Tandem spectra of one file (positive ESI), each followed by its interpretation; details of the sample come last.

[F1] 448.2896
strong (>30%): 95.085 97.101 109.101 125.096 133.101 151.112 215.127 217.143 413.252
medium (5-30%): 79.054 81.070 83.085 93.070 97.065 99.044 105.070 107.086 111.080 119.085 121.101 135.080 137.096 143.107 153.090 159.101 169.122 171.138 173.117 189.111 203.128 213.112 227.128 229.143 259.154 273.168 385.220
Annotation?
Tentative composition C22H42NO8+. It comes off at 5.3 min.
Peaks: 79.054: C6H7+; 81.070: C6H9+; 83.085: C6H11+; 93.070: C7H9+; 95.085: C7H11+; 97.065: C6H9O+; 97.101: C7H13+; 99.044: C5H7O2+; 105.070: C8H9+; 107.086: C8H11+; 109.101: C8H13+; 111.080: C7H11O+; 119.085: C9H11+; 137.096: C9H13O+; 143.107: C8H15O2+; 151.112: C10H15O+; 153.090: C9H13O2+; 159.101: C8H15O3+; 169.122: C10H17O2+; 171.138: C10H19O2+; 173.117: C9H17O3+; 189.111: C9H17O4+; 203.128: C10H19O4+; 213.112: C11H17O4+; 215.127: C11H19O4+; 217.143: C11H21O4+; 227.128: C12H19O4+; 229.143: C12H21O4+; 259.154: C13H23O5+ loss of C9H19NO3; 273.168: C14H25O5+ loss of C8H17NO3; 385.220: C20H33O7+ loss of C2H9NO; 413.252: C22H37O7+ loss of H2O + NH3

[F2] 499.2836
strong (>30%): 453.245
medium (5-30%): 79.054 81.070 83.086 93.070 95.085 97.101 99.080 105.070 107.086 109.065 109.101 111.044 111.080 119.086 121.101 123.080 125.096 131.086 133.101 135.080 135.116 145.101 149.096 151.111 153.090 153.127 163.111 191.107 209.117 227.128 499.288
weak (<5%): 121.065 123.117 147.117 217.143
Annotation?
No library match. Formula: undetermined. By mass alone: 163.111 C11H15O+, 151.111 C10H15O+, 149.096 C10H13O+, 145.101 C11H13+, 135.116 C10H15+, 131.086 C10H11+, 119.086 C9H11+, 111.080 C7H11O+, 111.044 C6H7O2+, 109.101 C8H13+, 109.065 C7H9O+, 107.086 C8H11+, 105.070 C8H9+, 97.101 C7H13+, 95.085 C7H11+, 93.070 C7H9+, 83.086 C6H11+, 81.070 C6H9+, 79.054 C6H7+. It comes off at 5.3 min.

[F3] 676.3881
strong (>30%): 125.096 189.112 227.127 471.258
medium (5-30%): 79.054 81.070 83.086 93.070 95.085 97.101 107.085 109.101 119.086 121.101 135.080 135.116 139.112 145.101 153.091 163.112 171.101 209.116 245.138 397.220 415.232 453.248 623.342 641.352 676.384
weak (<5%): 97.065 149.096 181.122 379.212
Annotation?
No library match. Formula candidates: C33H58NO13+, score 0.25. Neutral losses: H2O + NH3 to 641.352. By mass alone: 163.112 C11H15O+, 145.101 C11H13+, 139.112 C9H15O+, 135.116 C10H15+, 119.086 C9H11+, 109.101 C8H13+, 107.085 C8H11+, 97.101 C7H13+, 95.085 C7H11+, 93.070 C7H9+, 83.086 C6H11+, 81.070 C6H9+, 79.054 C6H7+. It comes off at 5.2 min.

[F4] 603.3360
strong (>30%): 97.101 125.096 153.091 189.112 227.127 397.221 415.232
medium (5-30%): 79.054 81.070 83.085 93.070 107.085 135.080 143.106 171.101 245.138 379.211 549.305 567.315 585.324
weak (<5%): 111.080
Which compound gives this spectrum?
Tentative composition C30H51O12+. It comes off at 5.2 min.
Peaks: 79.054: C6H7+; 81.070: C6H9+; 83.085: C6H11+; 93.070: C7H9+; 97.101: C7H13+; 107.085: C8H11+; 111.080: C7H11O+; 143.106: C8H15O2+; 153.091: C9H13O2+; 171.101: C9H15O3+; 189.112: C9H17O4+; 227.127: C12H19O4+; 245.138: C12H21O5+; 379.211: C21H31O6+; 397.221: C21H33O7+; 415.232: C21H35O8+ loss of C9H16O4; 549.305: C30H45O9+ loss of 3 H2O; 567.315: C30H47O10+ loss of 2 H2O; 585.324: C30H49O11+ loss of H2O

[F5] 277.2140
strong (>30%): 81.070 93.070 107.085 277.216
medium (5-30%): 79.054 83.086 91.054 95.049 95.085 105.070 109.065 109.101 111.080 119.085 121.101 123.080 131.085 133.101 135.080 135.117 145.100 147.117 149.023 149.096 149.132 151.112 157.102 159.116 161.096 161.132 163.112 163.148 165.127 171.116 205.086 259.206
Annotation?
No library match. Formula: undetermined. By mass alone: 165.127 C11H17O+, 163.112 C11H15O+, 161.132 C12H17+, 159.116 C12H15+, 149.132 C11H17+, 149.096 C10H13O+, 147.117 C11H15+, 145.100 C11H13+, 135.117 C10H15+, 131.085 C10H11+, 111.080 C7H11O+, 109.101 C8H13+, 95.085 C7H11+, 83.086 C6H11+, 81.070 C6H9+. It comes off at 5.3 min.

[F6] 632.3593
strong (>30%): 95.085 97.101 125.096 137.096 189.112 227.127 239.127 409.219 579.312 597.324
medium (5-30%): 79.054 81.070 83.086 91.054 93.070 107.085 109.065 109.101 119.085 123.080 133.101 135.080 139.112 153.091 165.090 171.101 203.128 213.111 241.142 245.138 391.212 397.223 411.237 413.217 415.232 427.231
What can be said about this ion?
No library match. Formula candidates: C35H54NO7S+, score 0.16. By mass alone: 171.101 C9H15O3+, 139.112 C9H15O+, 137.096 C9H13O+, 119.085 C9H11+, 109.101 C8H13+, 109.065 C7H9O+, 107.085 C8H11+, 97.101 C7H13+, 95.085 C7H11+, 93.070 C7H9+, 91.054 C7H7+, 83.086 C6H11+, 81.070 C6H9+, 79.054 C6H7+. It comes off at 5.3 min.

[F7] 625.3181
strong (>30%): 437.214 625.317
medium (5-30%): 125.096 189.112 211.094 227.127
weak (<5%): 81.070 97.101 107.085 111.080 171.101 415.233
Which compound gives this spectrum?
Tentative composition C30H50NaO12+. It comes off at 5.2 min.
Peaks: 81.070: C6H9+; 97.101: C7H13+; 107.085: C8H11+; 111.080: C7H11O+; 171.101: C9H15O3+; 189.112: C9H17O4+; 211.094: C9H16NaO4+; 227.127: C12H19O4+; 415.233: C21H35O8+; 437.214: C21H34NaO8+ loss of C9H16O4; 625.317: precursor

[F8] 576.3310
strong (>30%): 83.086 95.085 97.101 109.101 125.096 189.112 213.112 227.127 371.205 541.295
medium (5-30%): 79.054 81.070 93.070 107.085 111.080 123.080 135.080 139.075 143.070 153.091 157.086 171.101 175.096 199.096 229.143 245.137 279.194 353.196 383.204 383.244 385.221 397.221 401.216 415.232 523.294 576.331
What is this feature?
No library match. Formula: undetermined. Neutral losses: H2O + NH3 to 541.295. By mass alone: 171.101 C9H15O3+, 157.086 C8H13O3+, 143.070 C7H11O3+, 111.080 C7H11O+, 109.101 C8H13+, 107.085 C8H11+, 97.101 C7H13+, 95.085 C7H11+, 93.070 C7H9+, 83.086 C6H11+, 81.070 C6H9+, 79.054 C6H7+. It comes off at 5.2 min.

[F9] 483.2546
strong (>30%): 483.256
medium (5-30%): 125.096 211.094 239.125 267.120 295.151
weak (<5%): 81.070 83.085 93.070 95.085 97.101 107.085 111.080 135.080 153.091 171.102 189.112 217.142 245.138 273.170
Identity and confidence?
Tentative composition C23H40NaO9+. It comes off at 5.2 min.
Peaks: 81.070: C6H9+; 83.085: C6H11+; 93.070: C7H9+; 95.085: C7H11+; 97.101: C7H13+; 107.085: C8H11+; 111.080: C7H11O+; 153.091: C9H13O2+; 171.102: C9H15O3+; 189.112: C9H17O4+; 211.094: C9H16NaO4+; 239.125: C11H20NaO4+; 245.138: C12H21O5+; 267.120: C12H20NaO5+; 273.170: C14H25O5+; 295.151: C14H24NaO5+ loss of C9H16O4; 483.256: precursor

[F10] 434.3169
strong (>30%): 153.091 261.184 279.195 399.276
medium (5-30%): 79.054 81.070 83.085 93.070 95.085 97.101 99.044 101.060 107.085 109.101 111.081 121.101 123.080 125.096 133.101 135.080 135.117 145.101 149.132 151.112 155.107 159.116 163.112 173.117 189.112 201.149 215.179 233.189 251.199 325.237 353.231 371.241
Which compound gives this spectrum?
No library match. Formula: undetermined. By mass alone: 173.117 C9H17O3+, 163.112 C11H15O+, 159.116 C12H15+, 155.107 C9H15O2+, 151.112 C10H15O+, 149.132 C11H17+, 145.101 C11H13+, 135.117 C10H15+, 111.081 C7H11O+, 109.101 C8H13+, 107.085 C8H11+, 101.060 C5H9O2+, 97.101 C7H13+, 95.085 C7H11+, 93.070 C7H9+, 83.085 C6H11+, 81.070 C6H9+, 79.054 C6H7+. It comes off at 5.3 min.

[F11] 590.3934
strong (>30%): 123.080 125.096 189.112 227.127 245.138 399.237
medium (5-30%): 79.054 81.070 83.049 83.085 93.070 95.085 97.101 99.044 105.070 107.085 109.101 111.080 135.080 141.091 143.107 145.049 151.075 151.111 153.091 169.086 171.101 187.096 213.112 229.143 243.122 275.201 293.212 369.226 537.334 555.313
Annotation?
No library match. Formula: undetermined. By mass alone: 171.101 C9H15O3+, 169.086 C9H13O3+, 143.107 C8H15O2+, 141.091 C8H13O2+, 111.080 C7H11O+, 109.101 C8H13+, 107.085 C8H11+, 105.070 C8H9+, 99.044 C5H7O2+, 97.101 C7H13+, 95.085 C7H11+, 93.070 C7H9+, 83.085 C6H11+, 83.049 C5H7O+, 81.070 C6H9+, 79.054 C6H7+. It comes off at 5.2 min.

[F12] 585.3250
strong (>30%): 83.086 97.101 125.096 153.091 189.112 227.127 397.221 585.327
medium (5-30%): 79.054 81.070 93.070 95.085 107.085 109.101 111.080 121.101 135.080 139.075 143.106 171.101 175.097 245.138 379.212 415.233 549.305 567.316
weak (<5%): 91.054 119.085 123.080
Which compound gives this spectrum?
Tentative composition C30H49O11+. It comes off at 5.2 min.
Peaks: 79.054: C6H7+; 81.070: C6H9+; 83.086: C6H11+; 91.054: C7H7+; 93.070: C7H9+; 95.085: C7H11+; 97.101: C7H13+; 107.085: C8H11+; 109.101: C8H13+; 111.080: C7H11O+; 119.085: C9H11+; 139.075: C8H11O2+; 143.106: C8H15O2+; 153.091: C9H13O2+; 171.101: C9H15O3+; 175.097: C8H15O4+; 189.112: C9H17O4+; 227.127: C12H19O4+; 245.138: C12H21O5+; 379.212: C21H31O6+; 397.221: C21H33O7+ loss of C9H16O4; 415.233: C21H35O8+ loss of C9H14O3; 549.305: C30H45O9+ loss of 2 H2O; 567.316: C30H47O10+ loss of H2O; 585.327: precursor

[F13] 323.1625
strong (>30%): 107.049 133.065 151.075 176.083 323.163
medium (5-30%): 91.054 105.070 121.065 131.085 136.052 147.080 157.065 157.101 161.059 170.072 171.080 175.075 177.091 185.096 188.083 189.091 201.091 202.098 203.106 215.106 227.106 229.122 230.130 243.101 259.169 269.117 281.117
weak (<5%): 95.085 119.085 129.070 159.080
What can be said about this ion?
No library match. Formula candidates: C21H23O3+, score 0.48. By mass alone: 157.101 C12H13+, 131.085 C10H11+, 121.065 C8H9O+, 107.049 C7H7O+, 105.070 C8H9+, 91.054 C7H7+. It comes off at 5.3 min.

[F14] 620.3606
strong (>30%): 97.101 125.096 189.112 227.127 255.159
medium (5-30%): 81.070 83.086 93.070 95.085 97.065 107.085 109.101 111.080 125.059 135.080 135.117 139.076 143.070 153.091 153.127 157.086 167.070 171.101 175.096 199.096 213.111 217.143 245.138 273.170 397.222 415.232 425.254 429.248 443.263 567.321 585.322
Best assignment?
Tentative composition C30H54NO12+. It comes off at 5.3 min.
Peaks: 81.070: C6H9+; 83.086: C6H11+; 93.070: C7H9+; 95.085: C7H11+; 97.065: C6H9O+; 97.101: C7H13+; 107.085: C8H11+; 109.101: C8H13+; 111.080: C7H11O+; 125.059: C7H9O2+; 135.117: C10H15+; 139.076: C8H11O2+; 143.070: C7H11O3+; 153.091: C9H13O2+; 153.127: C10H17O+; 157.086: C8H13O3+; 167.070: C9H11O3+; 171.101: C9H15O3+; 175.096: C8H15O4+; 189.112: C9H17O4+; 199.096: C10H15O4+; 217.143: C11H21O4+; 227.127: C12H19O4+; 245.138: C12H21O5+; 255.159: C14H23O4+; 273.170: C14H25O5+; 397.222: C21H33O7+; 415.232: C21H35O8+; 425.254: C23H37O7+ loss of C7H17NO5; 429.248: C22H37O8+ loss of C8H17NO4; 443.263: C23H39O8+ loss of C7H15NO4

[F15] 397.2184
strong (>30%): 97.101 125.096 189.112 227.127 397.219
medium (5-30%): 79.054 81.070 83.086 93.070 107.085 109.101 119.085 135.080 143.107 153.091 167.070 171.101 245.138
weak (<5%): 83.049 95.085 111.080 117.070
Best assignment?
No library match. Formula candidates: C19H34NaO7+, score 0.27. By mass alone: 171.101 C9H15O3+, 143.107 C8H15O2+, 119.085 C9H11+, 109.101 C8H13+, 107.085 C8H11+, 97.101 C7H13+, 93.070 C7H9+, 83.086 C6H11+, 81.070 C6H9+, 79.054 C6H7+. It comes off at 5.2 min.

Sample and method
Organism listed for the study: Homo sapiens
Mass spectrometer: Q Exactive
Study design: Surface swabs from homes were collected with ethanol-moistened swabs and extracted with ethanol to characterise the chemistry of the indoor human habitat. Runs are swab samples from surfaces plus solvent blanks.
Setting: house
Material: surface swab
Extract: ethanol
Dataset: Homechem LCMS data
Tags: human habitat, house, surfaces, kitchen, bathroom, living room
